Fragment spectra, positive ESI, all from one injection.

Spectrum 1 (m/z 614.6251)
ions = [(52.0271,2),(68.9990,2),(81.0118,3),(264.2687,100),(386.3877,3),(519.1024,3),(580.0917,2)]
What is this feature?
Tentatively the lipid Cer 42:1;O2 (C42H83NO3, [M+H-2H2O]+). This ion alone may not settle the call. Estimated probability 0.52.
Peak assignments: 264.2687 C18H34N+

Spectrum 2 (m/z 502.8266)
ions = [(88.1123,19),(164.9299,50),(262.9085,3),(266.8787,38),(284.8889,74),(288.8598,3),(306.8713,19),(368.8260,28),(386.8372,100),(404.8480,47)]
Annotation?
Reads as inorganic or metal-containing ion. Estimated probability 0.80.

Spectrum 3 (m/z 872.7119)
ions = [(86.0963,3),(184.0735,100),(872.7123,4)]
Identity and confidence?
Likely formula C50H98NO8P ([M+H]+, ion C50H99NO8P+). Estimated probability 1.00.
Peak assignments: 184.0735 C5H15NO4P+; 872.7123 C50H99NO8P+ precursor

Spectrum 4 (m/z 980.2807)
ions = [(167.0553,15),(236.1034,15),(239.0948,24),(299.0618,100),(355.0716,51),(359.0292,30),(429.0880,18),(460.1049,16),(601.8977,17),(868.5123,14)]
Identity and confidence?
Reads as siloxane background ion. Estimated probability 0.95.

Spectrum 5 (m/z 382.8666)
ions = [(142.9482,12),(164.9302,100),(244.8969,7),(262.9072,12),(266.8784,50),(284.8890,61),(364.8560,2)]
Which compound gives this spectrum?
Reads as inorganic or metal-containing ion. Estimated probability 0.80.

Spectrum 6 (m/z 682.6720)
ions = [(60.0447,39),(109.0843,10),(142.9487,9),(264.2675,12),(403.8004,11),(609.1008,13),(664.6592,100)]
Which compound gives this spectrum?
Likely the lipid Cer 43:0;O3 (C43H87NO4, [M+H]+). Estimated probability 0.70.
Peak assignments: 60.0447 C2H6NO+; 664.6592 C43H86NO3+ (loss of H2O)

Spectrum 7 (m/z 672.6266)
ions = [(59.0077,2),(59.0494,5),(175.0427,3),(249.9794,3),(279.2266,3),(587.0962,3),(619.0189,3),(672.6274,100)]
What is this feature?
Composition C42H83NNaO3+; not identified further. This ion alone may not settle the call.

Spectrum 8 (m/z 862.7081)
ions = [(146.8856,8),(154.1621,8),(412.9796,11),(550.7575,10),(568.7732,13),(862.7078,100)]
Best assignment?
Composition C50H97NNaO8+; not identified further. This ion alone may not settle the call.

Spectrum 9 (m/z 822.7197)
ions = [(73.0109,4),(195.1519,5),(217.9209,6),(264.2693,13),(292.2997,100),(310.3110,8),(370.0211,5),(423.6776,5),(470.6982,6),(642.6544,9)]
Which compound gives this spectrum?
Likely the lipid HexCer 44:1;O2 (C50H97NO8, [M+H-H2O]+). Estimated probability 0.77.
Peak assignments: 264.2693 C18H34N+; 292.2997 C20H38N+; 310.3110 C20H40NO+; 642.6544 C44H84NO+

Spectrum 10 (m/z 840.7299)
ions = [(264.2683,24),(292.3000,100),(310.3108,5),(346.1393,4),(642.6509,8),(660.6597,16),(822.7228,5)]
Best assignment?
Likely the lipid HexCer 44:1;O2 (C50H97NO8, [M+H]+). Estimated probability 0.72.
Peak assignments: 264.2683 C18H34N+; 292.3000 C20H38N+; 310.3108 C20H40NO+; 660.6597 C48H84+•; 822.7228 C50H96NO7+ (loss of H2O)

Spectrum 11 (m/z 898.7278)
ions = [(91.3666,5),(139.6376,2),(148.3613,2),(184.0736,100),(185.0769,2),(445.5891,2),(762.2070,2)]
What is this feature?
Likely the lipid PC 44:2 (C52H100NO8P, [M+H]+). Estimated probability 0.89.
Peak assignments: 184.0736 C5H15NO4P+

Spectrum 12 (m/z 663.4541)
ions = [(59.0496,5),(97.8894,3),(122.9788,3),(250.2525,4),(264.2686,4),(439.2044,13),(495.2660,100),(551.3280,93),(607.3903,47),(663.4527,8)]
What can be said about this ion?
[M+H]+ of C42H63O4P, probably Tris(2,4-di-tert-butylphenyl)phosphate, CC(C)(C)c1ccc(OP(=O)(Oc2ccc(C(C)(C)C)cc2C(C)(C)C)Oc2ccc(C(C)(C)C)cc2C(C)(C)C)c(C(C)(C)C)c1. Estimated probability 0.80.
Peak assignments: 59.0496 C3H7O+; 439.2044 C26H32O4P+; 495.2660 C30H40O4P+; 551.3280 C34H48O4P+; 607.3903 C38H56O4P+ (loss of C4H8); 663.4527 C42H64O4P+ precursor
Chance of each structure for C42H63O4P [M+H]+: Tris(2,4-di-tert-butylphenyl)phosphate, CC(C)(C)c1ccc(OP(=O)(Oc2ccc(C(C)(C)C)cc2C(C)(C)C)Oc2ccc(C(C)(C)C)cc2C(C)(C)C)c(C(C)(C)C)c1: 0.80; tris(3,5-ditert-butylphenyl) phosphate, CC(C)(C)c1cc(OP(=O)(Oc2cc(C(C)(C)C)cc(C(C)(C)C)c2)Oc2cc(C(C)(C)C)cc(C(C)(C)C)c2)cc(C(C)(C)C)c1: 0.04; not listed: 0.16

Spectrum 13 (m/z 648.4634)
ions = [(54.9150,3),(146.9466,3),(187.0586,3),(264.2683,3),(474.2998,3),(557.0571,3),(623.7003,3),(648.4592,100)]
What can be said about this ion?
Ion formula probably C42H64O3P+. The selected precursor is its M+1 isotope peak.

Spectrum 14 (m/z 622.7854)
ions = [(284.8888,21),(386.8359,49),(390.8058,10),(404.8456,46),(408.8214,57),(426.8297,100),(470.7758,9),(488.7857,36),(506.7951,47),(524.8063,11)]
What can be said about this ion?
Reads as inorganic or metal-containing ion. Estimated probability 0.80.

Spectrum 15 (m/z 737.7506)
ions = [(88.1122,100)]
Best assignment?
Small ions: 88.1122 C5H14N+. Formula candidates: C47H97N2O3+ 0.80. If right, neutral C47H96N2O3, [M+H]+. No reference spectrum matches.

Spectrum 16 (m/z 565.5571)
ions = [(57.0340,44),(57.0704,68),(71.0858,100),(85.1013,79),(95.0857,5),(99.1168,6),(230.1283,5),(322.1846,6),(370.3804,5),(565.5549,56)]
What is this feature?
Ion formula probably C37H73O3+. This ion alone may not settle the call. Estimated probability 0.85.
Peak assignments: 57.0340 C3H5O+; 57.0704 C4H9+; 71.0858 C5H11+; 85.1013 C6H13+; 95.0857 C7H11+; 99.1168 C7H15+; 565.5549 C37H73O3+ precursor

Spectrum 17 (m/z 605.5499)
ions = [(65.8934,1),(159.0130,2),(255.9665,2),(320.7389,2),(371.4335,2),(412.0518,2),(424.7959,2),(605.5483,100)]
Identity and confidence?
Composition C37H74NaO4+; not identified further. This ion alone may not settle the call.

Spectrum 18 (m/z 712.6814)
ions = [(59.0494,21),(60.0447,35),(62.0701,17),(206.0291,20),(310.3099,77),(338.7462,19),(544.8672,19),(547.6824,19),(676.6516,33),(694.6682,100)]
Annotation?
Formula candidates: C44H90NO5+ 0.97. If right, neutral C44H89NO5, [M+H]+. Assuming C44H90NO5+: fragments: 694.6682 C44H88NO4+, 310.3099 C20H40NO+, 60.0447 C2H6NO+, 59.0494 C3H7O+. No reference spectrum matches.

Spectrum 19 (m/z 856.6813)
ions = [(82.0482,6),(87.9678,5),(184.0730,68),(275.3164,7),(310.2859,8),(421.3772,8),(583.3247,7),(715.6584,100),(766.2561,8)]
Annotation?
Ion formula probably C49H95NO8P+. Likely class: Glycerophospholipids. Estimated probability 0.80.
Peak assignments: 184.0730 C5H15NO4P+; 715.6584 C47H87O4+

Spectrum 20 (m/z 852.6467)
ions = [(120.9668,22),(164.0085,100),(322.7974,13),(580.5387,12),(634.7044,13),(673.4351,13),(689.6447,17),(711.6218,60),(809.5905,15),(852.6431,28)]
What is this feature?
Likely formula C47H92NO8P ([M+Na]+, ion C47H92NNaO8P+). Estimated probability 0.71.
Peak assignments: 164.0085 C2H8NNaO4P+; 852.6431 C47H92NNaO8P+ precursor

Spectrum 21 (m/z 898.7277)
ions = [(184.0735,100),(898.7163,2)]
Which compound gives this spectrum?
Likely the lipid PC 44:2 (C52H100NO8P, [M+H]+). A better scan would help confirm this. Estimated probability 0.82.
Peak assignments: 184.0735 C5H15NO4P+; 898.7163 C52H101NO8P+ precursor

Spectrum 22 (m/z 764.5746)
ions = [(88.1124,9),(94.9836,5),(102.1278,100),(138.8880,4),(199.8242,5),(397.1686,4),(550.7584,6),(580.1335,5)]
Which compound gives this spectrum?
Small ions: 102.1278 C6H16N+, 88.1124 C5H14N+. Formula: undetermined. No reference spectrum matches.

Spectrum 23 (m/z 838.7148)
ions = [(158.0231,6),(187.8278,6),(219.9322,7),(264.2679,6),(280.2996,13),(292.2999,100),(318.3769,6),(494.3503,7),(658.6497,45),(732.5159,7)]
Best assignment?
Tentatively the lipid HexCer 44:2;O2 (C50H95NO8, [M+H]+). Estimated probability 0.54.
Peak assignments: 264.2679 C18H34N+; 280.2996 C19H38N+; 292.2999 C20H38N+; 658.6497 C44H84NO2+

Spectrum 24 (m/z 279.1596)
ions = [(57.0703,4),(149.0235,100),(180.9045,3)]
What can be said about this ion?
Tentatively Dibutyl phthalate, CCCCOC(=O)c1ccccc1C(=O)OCCCC or a related isomer (C16H22O4, [M+H]+). Likely class: Benzene and substituted derivatives. Estimated probability 0.67.
Peak assignments: 57.0703 C4H9+; 149.0235 C8H5O3+
Chance of each structure for C16H22O4 [M+H]+: Dibutyl phthalate, CCCCOC(=O)c1ccccc1C(=O)OCCCC: 0.67; Diisobutyl phthalate, CC(C)COC(=O)c1ccccc1C(=O)OCC(C)C: 0.09; not listed: 0.24

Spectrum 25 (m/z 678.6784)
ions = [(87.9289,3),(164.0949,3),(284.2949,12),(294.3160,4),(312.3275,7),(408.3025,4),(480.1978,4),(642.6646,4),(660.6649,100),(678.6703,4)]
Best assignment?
Tentatively the lipid Cer 44:1;O2 (C44H87NO3, [M+H]+). Estimated probability 0.58.
Peak assignments: 284.2949 C18H38NO+; 312.3275 C20H42NO+; 660.6649 C44H86NO2+ (loss of H2O); 678.6703 C44H88NO3+ precursor

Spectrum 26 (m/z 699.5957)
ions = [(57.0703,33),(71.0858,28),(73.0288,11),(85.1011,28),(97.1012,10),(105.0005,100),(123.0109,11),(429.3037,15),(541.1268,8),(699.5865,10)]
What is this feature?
Likely formula C42H82O5S ([M+H]+, ion C42H83O5S+). Estimated probability 0.85.
Peak assignments: 57.0703 C4H9+; 71.0858 C5H11+; 73.0288 C3H5O2+; 85.1011 C6H13+; 97.1012 C7H13+; 105.0005 C3H5O2S+; 123.0109 C3H7O3S+; 429.3037 C24H45O4S+
Chance of each structure for C42H82O5S [M+H]+: octadecyl 3-(3-octadecoxy-3-oxopropyl)sulfinylpropanoate, CCCCCCCCCCCCCCCCCCOC(=O)CCS(=O)CCC(=O)OCCCCCCCCCCCCCCCCCC: 0.30; CC(C)CCCCCCCCCCCCCCCOC(=O)CC[S+]([O-])CCC(=O)OCCCCCCCCCCCCCCCC(C)C (in silico): 0.03; not listed: 0.67

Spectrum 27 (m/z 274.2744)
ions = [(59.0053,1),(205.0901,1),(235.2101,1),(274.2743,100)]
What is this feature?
Composition C16H36NO2+; not identified further.

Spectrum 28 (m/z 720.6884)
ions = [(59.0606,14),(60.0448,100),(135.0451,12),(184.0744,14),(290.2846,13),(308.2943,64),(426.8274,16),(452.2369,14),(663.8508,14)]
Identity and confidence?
Formula candidates: C46H90NO4+ 0.74. Assuming C46H90NO4+: assigned ions: 308.2943 C20H38NO+, 290.2846 C20H36N+, 135.0451 C8H7O2+, 60.0448 C2H6NO+. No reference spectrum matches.

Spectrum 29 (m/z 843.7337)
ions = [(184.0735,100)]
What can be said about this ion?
Likely the lipid SM 44:1;O2 (C49H99N2O6P, [M+H]+). Estimated probability 0.88.
Peak assignments: 184.0735 C5H15NO4P+

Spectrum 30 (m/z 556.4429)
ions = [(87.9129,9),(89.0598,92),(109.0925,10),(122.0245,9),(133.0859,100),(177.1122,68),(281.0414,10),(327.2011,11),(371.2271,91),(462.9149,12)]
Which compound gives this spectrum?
[M+NH4]+ of C28H58O9; probably Octaethylene glycol monododecyl ether, CCCCCCCCCCCCOCCOCCOCCOCCOCCOCCOCCOCCO or a near isomer. Estimated probability 0.74.
Peak assignments: 89.0598 C4H9O2+; 133.0859 C6H13O3+; 177.1122 C8H17O4+; 327.2011 C14H31O8+; 371.2271 C16H35O9+
Chance of each structure for C28H58O9 [M+NH4]+: Octaethylene glycol monododecyl ether, CCCCCCCCCCCCOCCOCCOCCOCCOCCOCCOCCOCCO: 0.74; not listed: 0.26

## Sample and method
Sample origin: Homo sapiens
Acquired on: Thermo Q Exactive Orbitrap
Genotype: wild type control
Material: prostate cancer cells
Extract: butanol-methanol 1:1
Strain: 22Rv1
This injection: condition: 22rv1_CTL; chromatography: Reversed phase; Acquity CSH C18 (100 x 2.1mm, 1.7um)
Title: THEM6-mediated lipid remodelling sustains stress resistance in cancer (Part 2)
